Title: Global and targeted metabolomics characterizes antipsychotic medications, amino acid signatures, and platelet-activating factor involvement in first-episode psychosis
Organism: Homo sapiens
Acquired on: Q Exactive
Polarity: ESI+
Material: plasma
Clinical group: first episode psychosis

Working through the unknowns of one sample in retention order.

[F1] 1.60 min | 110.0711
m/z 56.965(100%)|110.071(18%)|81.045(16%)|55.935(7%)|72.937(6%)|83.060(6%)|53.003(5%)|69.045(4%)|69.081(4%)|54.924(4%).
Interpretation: Ion C5H8N3+, likely [M+H]+ of C5H7N3; structure open. Some main peaks are unassigned, so the spectrum may be mixed.

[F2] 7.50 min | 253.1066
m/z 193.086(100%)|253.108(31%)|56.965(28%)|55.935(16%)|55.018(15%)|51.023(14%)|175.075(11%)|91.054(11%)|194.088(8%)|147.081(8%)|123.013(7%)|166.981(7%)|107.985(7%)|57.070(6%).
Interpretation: Ion formula probably C13H17O5+. Confidence 0.76.
Peak formulas, by exact mass: m/z 51.023 C4H3+; m/z 55.018 C3H3O+ (loss of C10H14O4); m/z 57.070 C4H9+ (loss of C9H8O5); m/z 91.054 C7H7+ (loss of C6H10O5); m/z 147.081 C10H11O+ (loss of C3H6O4); m/z 175.075 C11H11O2+ (loss of C2H6O3); m/z 193.086 C11H13O3+ (loss of C2H4O2); m/z 253.108 C13H17O5+ precursor

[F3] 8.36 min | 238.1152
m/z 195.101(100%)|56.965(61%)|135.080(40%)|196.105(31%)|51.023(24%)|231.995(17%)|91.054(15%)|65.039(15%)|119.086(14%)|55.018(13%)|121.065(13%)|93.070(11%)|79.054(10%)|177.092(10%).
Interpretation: Ion C13H17O4+, likely [M+H]+ of C13H16O4; structure open. What was isolated is the M+1 isotope of that ion. Confidence 0.75.

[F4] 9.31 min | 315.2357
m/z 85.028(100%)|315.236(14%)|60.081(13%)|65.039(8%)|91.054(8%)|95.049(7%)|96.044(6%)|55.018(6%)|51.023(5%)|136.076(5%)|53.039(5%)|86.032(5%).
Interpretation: The ion is C17H32NO4+. What was isolated is the M+1 isotope of that ion. Confidence 0.93.
